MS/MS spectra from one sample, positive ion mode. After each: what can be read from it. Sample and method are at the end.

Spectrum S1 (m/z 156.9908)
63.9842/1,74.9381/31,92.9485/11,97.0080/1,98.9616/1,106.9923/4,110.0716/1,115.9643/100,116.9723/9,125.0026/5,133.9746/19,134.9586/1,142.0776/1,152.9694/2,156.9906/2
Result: Likely inorganic or metal-containing ion. tR 6.2 min.

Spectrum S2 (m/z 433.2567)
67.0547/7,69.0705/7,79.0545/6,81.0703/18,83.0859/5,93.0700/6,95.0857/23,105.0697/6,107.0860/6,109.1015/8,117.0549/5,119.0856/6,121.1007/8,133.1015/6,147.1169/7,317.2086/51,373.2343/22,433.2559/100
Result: Small ions: 119.0856 C9H11+, 117.0549 C5H9O3+, 109.1015 C8H13+, 107.0860 C8H11+, 105.0697 C8H9+, 95.0857 C7H11+, 93.0700 C7H9+, 83.0859 C6H11+, 81.0703 C6H9+, 79.0545 C6H7+, 69.0705 C5H9+, 67.0547 C5H7+. No confident formula. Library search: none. tR 6.2 min.

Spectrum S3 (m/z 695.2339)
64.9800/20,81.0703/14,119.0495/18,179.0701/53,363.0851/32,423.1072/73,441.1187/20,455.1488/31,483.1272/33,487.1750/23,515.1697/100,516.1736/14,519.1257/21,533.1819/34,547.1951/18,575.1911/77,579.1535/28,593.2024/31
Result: Small ions: 81.0703 C6H9+. No confident formula. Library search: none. tR 6.3 min.

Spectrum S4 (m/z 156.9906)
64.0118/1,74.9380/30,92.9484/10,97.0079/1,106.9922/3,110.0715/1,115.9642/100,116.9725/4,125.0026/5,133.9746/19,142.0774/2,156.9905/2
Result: Likely inorganic or metal-containing ion. tR 6.3 min.

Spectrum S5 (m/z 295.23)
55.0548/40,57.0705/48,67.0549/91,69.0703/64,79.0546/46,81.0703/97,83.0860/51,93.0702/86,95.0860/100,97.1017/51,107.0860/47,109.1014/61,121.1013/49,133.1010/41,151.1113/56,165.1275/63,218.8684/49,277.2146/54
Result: Small ions: 95.0860 C7H11+, 93.0702 C7H9+, 83.0860 C6H11+, 81.0703 C6H9+, 79.0546 C6H7+, 69.0703 C5H9+, 67.0549 C5H7+, 57.0705 C4H9+, 55.0548 C4H7+. No confident formula. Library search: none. tR 6.3 min.

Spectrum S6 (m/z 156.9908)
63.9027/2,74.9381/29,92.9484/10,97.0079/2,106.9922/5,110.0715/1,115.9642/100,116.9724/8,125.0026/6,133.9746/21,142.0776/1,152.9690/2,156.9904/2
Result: Likely inorganic or metal-containing ion. tR 6.2 min.

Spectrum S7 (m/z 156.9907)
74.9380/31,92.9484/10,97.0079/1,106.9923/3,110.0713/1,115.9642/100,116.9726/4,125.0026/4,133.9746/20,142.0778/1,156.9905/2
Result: Likely inorganic or metal-containing ion. tR 6.4 min.

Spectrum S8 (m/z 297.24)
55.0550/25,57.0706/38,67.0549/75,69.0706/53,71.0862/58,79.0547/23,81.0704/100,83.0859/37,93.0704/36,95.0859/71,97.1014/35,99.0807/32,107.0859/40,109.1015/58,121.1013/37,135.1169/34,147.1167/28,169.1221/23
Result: Small ions: 97.1014 C7H13+, 95.0859 C7H11+, 93.0704 C7H9+, 83.0859 C6H11+, 81.0704 C6H9+, 79.0547 C6H7+, 71.0862 C5H11+, 69.0706 C5H9+, 67.0549 C5H7+, 57.0706 C4H9+, 55.0550 C4H7+. No confident formula. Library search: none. tR 6.2 min.

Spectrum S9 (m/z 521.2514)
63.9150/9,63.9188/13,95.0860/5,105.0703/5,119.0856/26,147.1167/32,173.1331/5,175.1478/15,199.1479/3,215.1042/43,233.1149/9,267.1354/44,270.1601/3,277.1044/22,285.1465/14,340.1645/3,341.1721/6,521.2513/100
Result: Small ions: 173.1331 C13H17+, 119.0856 C9H11+, 105.0703 C8H9+, 95.0860 C7H11+. No confident formula. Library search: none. tR 6.3 min.

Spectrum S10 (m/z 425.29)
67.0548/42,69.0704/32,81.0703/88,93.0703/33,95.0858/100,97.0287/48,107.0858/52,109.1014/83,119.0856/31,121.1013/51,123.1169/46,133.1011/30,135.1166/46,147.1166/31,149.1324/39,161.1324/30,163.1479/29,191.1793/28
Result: Small ions: 163.1479 C12H19+, 161.1324 C12H17+, 149.1324 C11H17+, 123.1169 C9H15+, 119.0856 C9H11+, 109.1014 C8H13+, 107.0858 C8H11+, 97.0287 C5H5O2+, 95.0858 C7H11+, 93.0703 C7H9+, 81.0703 C6H9+, 69.0704 C5H9+, 67.0548 C5H7+. No confident formula. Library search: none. tR 6.3 min.

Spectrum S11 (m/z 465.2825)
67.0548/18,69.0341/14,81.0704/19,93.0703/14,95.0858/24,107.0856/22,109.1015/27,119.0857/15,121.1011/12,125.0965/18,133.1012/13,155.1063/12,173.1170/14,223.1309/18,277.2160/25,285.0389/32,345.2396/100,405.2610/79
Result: Small ions: 125.0965 C8H13O+, 119.0857 C9H11+, 109.1015 C8H13+, 107.0856 C8H11+, 95.0858 C7H11+, 93.0703 C7H9+, 81.0704 C6H9+, 69.0341 C4H5O+, 67.0548 C5H7+. No confident formula. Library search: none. tR 6.3 min.

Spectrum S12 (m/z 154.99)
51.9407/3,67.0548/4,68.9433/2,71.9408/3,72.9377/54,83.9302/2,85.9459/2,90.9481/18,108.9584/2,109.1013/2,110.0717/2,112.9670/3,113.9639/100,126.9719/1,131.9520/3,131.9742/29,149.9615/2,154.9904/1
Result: Likely inorganic or metal-containing ion. tR 6.4 min.

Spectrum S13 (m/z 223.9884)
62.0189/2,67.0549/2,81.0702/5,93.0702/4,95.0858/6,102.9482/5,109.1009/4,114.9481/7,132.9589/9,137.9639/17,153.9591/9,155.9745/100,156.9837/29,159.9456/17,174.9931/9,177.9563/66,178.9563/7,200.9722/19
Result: Likely inorganic or metal-containing ion. tR 6.3 min.

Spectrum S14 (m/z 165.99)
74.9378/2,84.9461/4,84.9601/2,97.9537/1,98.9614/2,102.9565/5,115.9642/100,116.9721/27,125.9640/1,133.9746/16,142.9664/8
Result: Likely inorganic or metal-containing ion. tR 6.3 min.

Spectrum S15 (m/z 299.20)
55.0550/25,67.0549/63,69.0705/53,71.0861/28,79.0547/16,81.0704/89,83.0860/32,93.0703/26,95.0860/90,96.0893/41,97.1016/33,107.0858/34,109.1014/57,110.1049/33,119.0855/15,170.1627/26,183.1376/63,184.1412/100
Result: Small ions: 119.0855 C9H11+, 109.1014 C8H13+, 107.0858 C8H11+, 97.1016 C7H13+, 95.0860 C7H11+, 93.0703 C7H9+, 83.0860 C6H11+, 81.0704 C6H9+, 79.0547 C6H7+, 71.0861 C5H11+, 69.0705 C5H9+, 67.0549 C5H7+, 55.0550 C4H7+. No confident formula. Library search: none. tR 6.3 min.

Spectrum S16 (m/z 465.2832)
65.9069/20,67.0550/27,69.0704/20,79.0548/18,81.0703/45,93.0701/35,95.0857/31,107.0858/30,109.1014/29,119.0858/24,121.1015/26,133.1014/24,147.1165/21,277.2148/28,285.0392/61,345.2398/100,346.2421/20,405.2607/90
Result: Small ions: 119.0858 C9H11+, 109.1014 C8H13+, 107.0858 C8H11+, 95.0857 C7H11+, 93.0701 C7H9+, 81.0703 C6H9+, 79.0548 C6H7+, 69.0704 C5H9+, 67.0550 C5H7+. No confident formula. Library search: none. tR 6.4 min.

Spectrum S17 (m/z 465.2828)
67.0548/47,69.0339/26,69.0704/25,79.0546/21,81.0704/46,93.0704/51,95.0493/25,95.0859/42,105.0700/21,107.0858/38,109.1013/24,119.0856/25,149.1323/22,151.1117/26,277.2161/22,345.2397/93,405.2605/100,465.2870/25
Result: Small ions: 149.1323 C11H17+, 119.0856 C9H11+, 109.1013 C8H13+, 107.0858 C8H11+, 105.0700 C8H9+, 95.0859 C7H11+, 93.0704 C7H9+, 81.0704 C6H9+, 79.0546 C6H7+, 69.0704 C5H9+, 69.0339 C4H5O+, 67.0548 C5H7+. No confident formula. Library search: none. tR 6.3 min.

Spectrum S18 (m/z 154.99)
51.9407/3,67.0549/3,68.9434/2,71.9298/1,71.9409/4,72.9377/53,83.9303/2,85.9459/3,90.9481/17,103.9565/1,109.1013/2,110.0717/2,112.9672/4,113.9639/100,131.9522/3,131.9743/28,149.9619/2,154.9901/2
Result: Likely inorganic or metal-containing ion. tR 6.2 min.

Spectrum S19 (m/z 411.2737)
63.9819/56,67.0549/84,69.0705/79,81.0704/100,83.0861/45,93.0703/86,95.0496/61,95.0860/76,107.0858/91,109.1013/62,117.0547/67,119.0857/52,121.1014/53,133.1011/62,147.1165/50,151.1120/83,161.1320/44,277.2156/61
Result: Small ions: 161.1320 C12H17+, 119.0857 C9H11+, 117.0547 C5H9O3+, 109.1013 C8H13+, 107.0858 C8H11+, 95.0860 C7H11+, 95.0496 C6H7O+, 93.0703 C7H9+, 83.0861 C6H11+, 81.0704 C6H9+, 69.0705 C5H9+, 67.0549 C5H7+. No confident formula. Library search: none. tR 6.3 min.

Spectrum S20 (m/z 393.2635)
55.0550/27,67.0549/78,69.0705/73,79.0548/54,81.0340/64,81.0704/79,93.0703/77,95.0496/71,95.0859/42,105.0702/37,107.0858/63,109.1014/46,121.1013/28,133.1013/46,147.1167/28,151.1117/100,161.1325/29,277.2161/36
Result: Small ions: 161.1325 C12H17+, 109.1014 C8H13+, 107.0858 C8H11+, 105.0702 C8H9+, 95.0859 C7H11+, 95.0496 C6H7O+, 93.0703 C7H9+, 81.0704 C6H9+, 81.0340 C5H5O+, 79.0548 C6H7+, 69.0705 C5H9+, 67.0549 C5H7+, 55.0550 C4H7+. No confident formula. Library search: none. tR 6.2 min.

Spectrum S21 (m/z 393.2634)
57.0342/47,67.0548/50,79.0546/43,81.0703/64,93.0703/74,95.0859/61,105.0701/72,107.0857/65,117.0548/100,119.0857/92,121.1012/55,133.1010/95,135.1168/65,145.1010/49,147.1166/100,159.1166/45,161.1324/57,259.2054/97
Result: Small ions: 161.1324 C12H17+, 159.1166 C12H15+, 145.1010 C11H13+, 119.0857 C9H11+, 117.0548 C5H9O3+, 107.0857 C8H11+, 105.0701 C8H9+, 95.0859 C7H11+, 93.0703 C7H9+, 81.0703 C6H9+, 79.0546 C6H7+, 67.0548 C5H7+, 57.0342 C3H5O+. No confident formula. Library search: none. tR 6.4 min.

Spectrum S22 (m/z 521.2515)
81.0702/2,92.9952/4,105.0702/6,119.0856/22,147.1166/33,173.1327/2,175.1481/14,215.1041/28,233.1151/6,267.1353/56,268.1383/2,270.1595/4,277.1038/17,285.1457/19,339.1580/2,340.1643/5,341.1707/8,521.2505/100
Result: Small ions: 119.0856 C9H11+, 105.0702 C8H9+. No confident formula. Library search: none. tR 6.3 min.

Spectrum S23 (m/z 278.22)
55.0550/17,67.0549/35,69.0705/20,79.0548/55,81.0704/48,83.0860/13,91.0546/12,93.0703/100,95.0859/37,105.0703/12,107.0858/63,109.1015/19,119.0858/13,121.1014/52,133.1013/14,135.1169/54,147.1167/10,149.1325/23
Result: Composition C18H29O2+; not identified further. Class: Fatty Acyls. What was isolated is the M+1 isotope of that ion. tR 6.3 min.

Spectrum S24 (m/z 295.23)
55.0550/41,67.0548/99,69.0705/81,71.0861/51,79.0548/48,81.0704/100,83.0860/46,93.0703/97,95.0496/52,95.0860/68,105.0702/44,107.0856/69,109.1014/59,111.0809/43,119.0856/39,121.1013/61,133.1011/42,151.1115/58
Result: Small ions: 95.0860 C7H11+, 95.0496 C6H7O+, 93.0703 C7H9+, 83.0860 C6H11+, 81.0704 C6H9+, 79.0548 C6H7+, 71.0861 C5H11+, 69.0705 C5H9+, 67.0548 C5H7+, 55.0550 C4H7+. No confident formula. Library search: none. tR 6.2 min.

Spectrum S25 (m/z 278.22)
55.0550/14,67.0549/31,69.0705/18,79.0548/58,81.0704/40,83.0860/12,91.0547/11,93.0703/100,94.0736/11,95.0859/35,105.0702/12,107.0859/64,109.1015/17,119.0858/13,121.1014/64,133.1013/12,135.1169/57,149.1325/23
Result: Composition C18H29O2+; not identified further. Class: Fatty Acyls. What was isolated is the M+1 isotope of that ion. tR 6.2 min.

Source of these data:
Source: Euphorbiaceae
MS platform: Q-Exactive Plus
Preparation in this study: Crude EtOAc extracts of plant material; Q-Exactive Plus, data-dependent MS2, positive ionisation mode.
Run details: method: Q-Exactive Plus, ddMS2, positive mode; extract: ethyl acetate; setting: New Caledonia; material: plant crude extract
Dataset: New Caledonian Euphorbiaceae part1
Accession: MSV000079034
